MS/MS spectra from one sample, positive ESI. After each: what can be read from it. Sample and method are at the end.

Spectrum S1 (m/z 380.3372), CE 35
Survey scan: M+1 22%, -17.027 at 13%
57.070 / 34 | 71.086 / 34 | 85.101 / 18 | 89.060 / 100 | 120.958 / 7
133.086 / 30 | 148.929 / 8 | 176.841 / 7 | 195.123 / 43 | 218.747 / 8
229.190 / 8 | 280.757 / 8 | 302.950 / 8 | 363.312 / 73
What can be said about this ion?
Likely 3,6,9,12-Tetraoxatetracosan-1-ol, CCCCCCCCCCCCOCCOCCOCCOCCO or a close isomer (C20H42O5, [M+NH4]+). Likely class: Organooxygen compounds. Retention time: 0.9 min.
Ranked candidates for C20H42O5 [M+NH4]+: 0.76 3,6,9,12-Tetraoxatetracosan-1-ol, CCCCCCCCCCCCOCCOCCOCCOCCO; 0.05 2-[2-[2-[2-(5-methylundecoxy)ethoxy]ethoxy]ethoxy]ethanol, CCCCCCC(C)CCCCOCCOCCOCCOCCO; 0.19 something else
Assigned peaks: 57.070 C4H9+; 71.086 C5H11+; 85.101 C6H13+; 195.123 C8H19O5+ loss of C12H27N; 363.312 C20H43O5+ loss of NH3

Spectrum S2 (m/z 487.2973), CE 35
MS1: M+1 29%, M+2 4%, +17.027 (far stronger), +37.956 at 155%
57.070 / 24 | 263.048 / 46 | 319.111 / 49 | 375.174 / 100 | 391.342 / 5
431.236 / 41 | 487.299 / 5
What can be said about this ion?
Tentatively CC(C)(C)c1cc2c(c(C(C)(C)C)c1)OP(=O)(O)Oc1c(cc(C(C)(C)C)cc1C(C)(C)C)C2 (C29H43O4P, [M+H]+). Likely class: Organic phosphoric acids and derivatives. Retention time: 0.9 min.
Ranked candidates for C29H43O4P [M+H]+: 0.53 CC(C)(C)c1cc2c(c(C(C)(C)C)c1)OP(=O)(O)Oc1c(cc(C(C)(C)C)cc1C(C)(C)C)C2; 0.04 CC(C)(C)c1ccc2c(C(C)(C)C)c1Cc1c(C(C)(C)C)ccc(c1C(C)(C)C)OP(=O)(O)O2; 0.04 COP1(=O)Oc2c(cc(C(C)(C)C)cc2C(C)(C)C)-c2cc(C(C)(C)C)cc(C(C)(C)C)c2O1; 0.04 CC(C)(C)c1cc2c(c(C(C)(C)C)c1)Cc1c(cc(C(C)(C)C)cc1C(C)(C)C)OP(=O)(O)O2; 0.35 something else
Assigned peaks: 57.070 C4H9+; 263.048 C13H12O4P+; 319.111 C17H20O4P+ loss of C12H24; 375.174 C21H28O4P+ loss of C8H16; 431.236 C25H36O4P+ loss of C4H8; 487.299 C29H44O4P+ precursor

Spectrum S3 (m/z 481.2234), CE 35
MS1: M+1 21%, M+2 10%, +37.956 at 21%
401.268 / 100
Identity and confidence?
Likely CCCCCCCCCCCCOCCOCCOCCOCCOS(=O)(=O)O or a close isomer (C20H42O8S, [M+K]+). Likely class: Organic sulfuric acids and derivatives. Another ion of the same compound would help confirm this. Retention time: 0.9 min.
Assigned peaks: 401.268 C20H42KO5+ loss of SO3

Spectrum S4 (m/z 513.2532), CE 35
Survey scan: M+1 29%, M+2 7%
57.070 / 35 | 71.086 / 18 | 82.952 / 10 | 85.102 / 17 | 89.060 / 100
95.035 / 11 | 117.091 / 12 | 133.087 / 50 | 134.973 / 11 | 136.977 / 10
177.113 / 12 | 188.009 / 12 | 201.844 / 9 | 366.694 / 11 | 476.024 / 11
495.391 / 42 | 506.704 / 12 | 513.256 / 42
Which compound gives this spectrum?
The ion is C28H43KO4P+. Another ion of the same compound would help confirm this. Retention time: 0.9 min.

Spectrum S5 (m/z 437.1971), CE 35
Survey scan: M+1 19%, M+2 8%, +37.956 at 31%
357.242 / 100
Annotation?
[M+K]+ of C18H38O7S; a weak lead is 2-[2-(2-dodecoxyethoxy)ethoxy]ethyl hydrogen sulfate, CCCCCCCCCCCCOCCOCCOCCOS(=O)(=O)O or something close to it. Likely class: Organic sulfuric acids and derivatives. Another ion of the same compound would help confirm this. Retention time: 1.0 min.
Assigned peaks: 357.242 C18H38KO4+ loss of SO3

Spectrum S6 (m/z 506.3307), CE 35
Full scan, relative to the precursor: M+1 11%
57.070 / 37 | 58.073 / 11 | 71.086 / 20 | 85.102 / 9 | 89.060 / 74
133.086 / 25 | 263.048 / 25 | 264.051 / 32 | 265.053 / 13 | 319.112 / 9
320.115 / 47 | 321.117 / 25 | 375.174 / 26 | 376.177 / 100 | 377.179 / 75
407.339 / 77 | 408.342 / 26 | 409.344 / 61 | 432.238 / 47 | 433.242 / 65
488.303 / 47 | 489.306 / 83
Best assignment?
Tentative composition C29H47NO4P+. What was isolated is the M+2 isotope of that ion. Retention time: 1.0 min.

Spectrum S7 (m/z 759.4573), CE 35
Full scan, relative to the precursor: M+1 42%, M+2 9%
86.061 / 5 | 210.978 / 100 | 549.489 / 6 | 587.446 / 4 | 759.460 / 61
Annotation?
Tentative composition C38H73KO10P+. Retention time: 1.0 min.
Assigned peaks: 210.978 C3H9KO6P+; 549.489 C35H65O4+; 759.460 C38H73KO10P+ precursor

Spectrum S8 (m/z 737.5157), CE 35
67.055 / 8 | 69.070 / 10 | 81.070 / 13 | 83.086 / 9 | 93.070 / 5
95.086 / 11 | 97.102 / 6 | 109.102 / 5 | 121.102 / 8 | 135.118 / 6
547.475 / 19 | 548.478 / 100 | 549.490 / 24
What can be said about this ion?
The ion is C38H75NO10P+. What was isolated is the M+1 isotope of that ion. Retention time: 1.0 min.

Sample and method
Sample origin: Vibrio cholerae
Instrument: Thermo Fusion Orbitrap
Sample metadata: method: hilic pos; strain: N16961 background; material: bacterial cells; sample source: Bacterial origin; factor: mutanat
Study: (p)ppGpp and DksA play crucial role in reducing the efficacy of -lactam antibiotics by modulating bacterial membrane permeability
